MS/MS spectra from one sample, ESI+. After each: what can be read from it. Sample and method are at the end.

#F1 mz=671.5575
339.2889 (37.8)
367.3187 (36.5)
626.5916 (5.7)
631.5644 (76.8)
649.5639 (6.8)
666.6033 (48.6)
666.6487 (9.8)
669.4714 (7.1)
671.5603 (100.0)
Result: Tentative composition C41H76NaO5+. Estimated probability 0.54. Retention time: 515 s.

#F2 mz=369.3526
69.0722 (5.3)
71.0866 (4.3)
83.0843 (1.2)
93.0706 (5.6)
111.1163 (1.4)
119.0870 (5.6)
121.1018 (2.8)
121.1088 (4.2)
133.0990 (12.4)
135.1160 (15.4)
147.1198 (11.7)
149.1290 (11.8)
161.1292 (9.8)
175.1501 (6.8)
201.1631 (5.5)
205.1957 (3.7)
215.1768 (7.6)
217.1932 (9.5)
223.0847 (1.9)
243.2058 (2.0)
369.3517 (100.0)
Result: Tentative composition C27H45+. Retention time: 517 s.

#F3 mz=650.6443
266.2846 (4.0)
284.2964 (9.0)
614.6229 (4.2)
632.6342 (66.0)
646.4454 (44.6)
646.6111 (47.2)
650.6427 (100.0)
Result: The ion is C42H84NO3+. This scan alone may not settle the call. Retention time: 523 s.

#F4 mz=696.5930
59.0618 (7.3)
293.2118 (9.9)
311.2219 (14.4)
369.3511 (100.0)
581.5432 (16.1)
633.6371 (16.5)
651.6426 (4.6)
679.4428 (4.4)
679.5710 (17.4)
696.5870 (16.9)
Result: Likely formula C45H74O4 ([M+NH4]+, ion C45H78NO4+). This scan alone may not settle the call. Estimated probability 0.90. Retention time: 533 s.
Peak assignments: 696.5870: C45H78NO4+ (precursor); 369.3511: C27H45+; 311.2219: C18H31O4+; 293.2118: C18H29O3+

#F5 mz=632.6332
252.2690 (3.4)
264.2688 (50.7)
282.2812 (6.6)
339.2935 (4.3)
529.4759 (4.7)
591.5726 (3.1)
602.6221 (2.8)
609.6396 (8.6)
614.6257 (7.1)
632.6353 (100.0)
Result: Tentative composition C42H82NO2+. This scan alone may not settle the call. Estimated probability 0.75. Retention time: 541 s.
Peak assignments: 632.6353: C42H82NO2+ (precursor); 614.6257: C42H80NO+; 602.6221: C41H80NO+; 264.2688: C18H34N+; 252.2690: C17H34N+

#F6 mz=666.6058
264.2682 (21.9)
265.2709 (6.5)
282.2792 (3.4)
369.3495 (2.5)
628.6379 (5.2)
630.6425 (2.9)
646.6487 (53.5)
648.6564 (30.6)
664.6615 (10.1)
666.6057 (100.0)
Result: Tentative composition C41H80NO5+. Another ion of the same compound would help confirm this. Retention time: 549 s.

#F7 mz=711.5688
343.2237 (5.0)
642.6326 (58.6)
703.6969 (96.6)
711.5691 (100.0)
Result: Tentative composition C47H76NaO3+. This scan alone may not settle the call. Some main peaks are unassigned, so the spectrum may be mixed. Retention time: 556 s.

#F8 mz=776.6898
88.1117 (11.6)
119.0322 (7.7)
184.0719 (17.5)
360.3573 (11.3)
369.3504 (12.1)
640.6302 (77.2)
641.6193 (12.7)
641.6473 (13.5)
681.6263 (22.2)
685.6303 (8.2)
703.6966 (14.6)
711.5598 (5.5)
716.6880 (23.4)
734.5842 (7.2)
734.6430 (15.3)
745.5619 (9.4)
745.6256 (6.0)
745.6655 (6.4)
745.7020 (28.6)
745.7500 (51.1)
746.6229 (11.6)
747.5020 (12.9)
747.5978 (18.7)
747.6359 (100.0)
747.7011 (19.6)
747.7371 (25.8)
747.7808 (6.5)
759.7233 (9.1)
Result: Precursor loses C3H6 to 734.6430. By mass alone: 88.1117 C5H14N+. No formula scored well. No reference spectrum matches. Retention time: 557 s.

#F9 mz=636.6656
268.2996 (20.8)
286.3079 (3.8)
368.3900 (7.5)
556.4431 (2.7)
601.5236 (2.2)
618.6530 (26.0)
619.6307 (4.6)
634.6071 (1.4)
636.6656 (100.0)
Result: Tentatively N-[(2S,3R)-3-hydroxyoctadecan-2-yl]tetracosanamide, CCCCCCCCCCCCCCCCCCCCCCCC(=O)NC(C)C(O)CCCCCCCCCCCCCCC or a related isomer (C42H85NO2, [M+H]+). Estimated probability 0.52. Retention time: 564 s.
Candidates for C42H85NO2 [M+H]+, with the chance of each: 0.52 N-[(2S,3R)-3-hydroxyoctadecan-2-yl]tetracosanamide, CCCCCCCCCCCCCCCCCCCCCCCC(=O)NC(C)C(O)CCCCCCCCCCCCCCC; 0.05 N-(1-hydroxyoctadecan-2-yl)tetracosanamide, CCCCCCCCCCCCCCCCCCCCCCCC(=O)NC(CO)CCCCCCCCCCCCCCCC; 0.43 something else
Peak assignments: 636.6656: C42H86NO2+ (precursor); 618.6530: C42H84NO+; 368.3900: C24H50NO+; 268.2996: C18H38N+

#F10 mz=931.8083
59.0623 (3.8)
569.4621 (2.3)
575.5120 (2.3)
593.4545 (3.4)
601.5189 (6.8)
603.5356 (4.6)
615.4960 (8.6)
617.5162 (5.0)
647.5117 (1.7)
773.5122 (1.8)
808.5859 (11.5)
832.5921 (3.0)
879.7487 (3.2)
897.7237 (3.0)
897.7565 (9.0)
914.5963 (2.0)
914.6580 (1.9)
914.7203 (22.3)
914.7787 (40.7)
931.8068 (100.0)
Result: Tentative composition C57H107N2O7+. Another ion of the same compound would help confirm this. Estimated probability 0.89. Retention time: 578 s.
Peak assignments: 931.8068: C57H107N2O7+ (precursor); 914.7787: C57H104NO7+; 617.5162: C39H69O5+; 603.5356: C39H71O4+; 601.5189: C39H69O4+; 593.4545: C34H61N2O6+

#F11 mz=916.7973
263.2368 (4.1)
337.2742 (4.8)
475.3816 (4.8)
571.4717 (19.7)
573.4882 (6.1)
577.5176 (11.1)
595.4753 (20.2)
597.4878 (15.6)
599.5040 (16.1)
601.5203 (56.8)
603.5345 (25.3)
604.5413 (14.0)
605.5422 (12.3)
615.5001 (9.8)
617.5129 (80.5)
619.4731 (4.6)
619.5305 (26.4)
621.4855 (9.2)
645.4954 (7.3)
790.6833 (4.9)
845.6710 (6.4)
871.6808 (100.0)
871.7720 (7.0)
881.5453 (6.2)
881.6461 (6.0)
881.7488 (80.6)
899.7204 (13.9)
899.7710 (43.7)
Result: The ion is C57H106NO7+. Estimated probability 0.99. Retention time: 583 s.
Peak assignments: 899.7710: C57H103O7+; 871.7720: C56H103O6+; 619.5305: C39H71O5+; 617.5129: C39H69O5+; 615.5001: C39H67O5+; 604.5413: C39H72O4+•; 603.5345: C39H71O4+; 601.5203: C39H69O4+; 599.5040: C39H67O4+; 577.5176: C37H69O4+; 573.4882: C37H65O4+; 571.4717: C37H63O4+; 337.2742: C21H37O3+; 263.2368: C18H31O+

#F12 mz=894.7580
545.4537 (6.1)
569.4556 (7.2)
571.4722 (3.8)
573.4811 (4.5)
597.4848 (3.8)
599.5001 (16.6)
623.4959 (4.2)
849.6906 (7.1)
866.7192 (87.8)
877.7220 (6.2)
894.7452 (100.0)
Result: Tentative composition C57H100NO6+. Estimated probability 0.76. Retention time: 586 s.
Peak assignments: 894.7452: C57H100NO6+ (precursor); 866.7192: C55H96NO6+; 597.4848: C39H65O4+; 571.4722: C37H63O4+; 569.4556: C37H61O4+; 545.4537: C35H61O4+

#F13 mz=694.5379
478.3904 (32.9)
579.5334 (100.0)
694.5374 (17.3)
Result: The ion is C37H77NO8P+. This scan alone may not settle the call. Retention time: 588 s.

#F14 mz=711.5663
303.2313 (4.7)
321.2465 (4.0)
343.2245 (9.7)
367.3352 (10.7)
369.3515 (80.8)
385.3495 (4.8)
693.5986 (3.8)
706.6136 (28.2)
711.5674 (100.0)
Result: Probably CE 20:4;O, C47H76O3, as [M+Na]+. Estimated probability 0.82. Retention time: 590 s.
Peak assignments: 711.5674: C47H76NaO3+ (precursor); 369.3515: C27H45+; 343.2245: C20H32NaO3+

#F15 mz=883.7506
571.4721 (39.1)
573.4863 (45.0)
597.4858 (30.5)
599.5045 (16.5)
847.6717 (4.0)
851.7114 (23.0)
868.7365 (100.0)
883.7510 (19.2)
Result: The ion is C55H99N2O6+. Another ion of the same compound would help confirm this. Estimated probability 0.95. Retention time: 591 s.
Peak assignments: 883.7510: C55H99N2O6+ (precursor); 599.5045: C39H67O4+; 571.4721: C37H63O4+

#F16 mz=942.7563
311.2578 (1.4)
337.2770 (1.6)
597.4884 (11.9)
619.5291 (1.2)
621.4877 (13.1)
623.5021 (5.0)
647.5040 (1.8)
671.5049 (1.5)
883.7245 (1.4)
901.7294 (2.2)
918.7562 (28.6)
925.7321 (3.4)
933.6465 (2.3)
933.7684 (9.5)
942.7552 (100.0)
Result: The ion is C61H100NO6+. Retention time: 591 s.

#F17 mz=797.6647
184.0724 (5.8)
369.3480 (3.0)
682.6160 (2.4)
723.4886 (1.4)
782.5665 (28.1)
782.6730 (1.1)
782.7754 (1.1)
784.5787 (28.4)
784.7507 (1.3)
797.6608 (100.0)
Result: The ion is C49H90NaO6+. Another ion of the same compound would help confirm this. Retention time: 595 s.

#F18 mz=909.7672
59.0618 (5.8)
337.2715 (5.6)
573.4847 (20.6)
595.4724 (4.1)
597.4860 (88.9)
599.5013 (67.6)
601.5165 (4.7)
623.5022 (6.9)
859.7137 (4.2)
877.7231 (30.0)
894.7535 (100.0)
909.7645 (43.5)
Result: Tentative composition C57H101N2O6+. Another ion of the same compound would help confirm this. Estimated probability 0.85. Retention time: 596 s.
Peak assignments: 909.7645: C57H101N2O6+ (precursor); 595.4724: C39H63O4+; 337.2715: C16H37N2O5+

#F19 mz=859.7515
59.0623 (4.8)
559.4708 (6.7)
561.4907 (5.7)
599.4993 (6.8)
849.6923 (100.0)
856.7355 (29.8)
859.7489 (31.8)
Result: Tentative composition C53H99N2O6+. Another ion of the same compound would help confirm this. Some main peaks are unassigned, so the spectrum may be mixed. Retention time: 598 s.

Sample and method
Source: Mus musculus
Treatment: maternal Western high-fat diet, no BPA
Material: plasma
Time: 10 months
Study: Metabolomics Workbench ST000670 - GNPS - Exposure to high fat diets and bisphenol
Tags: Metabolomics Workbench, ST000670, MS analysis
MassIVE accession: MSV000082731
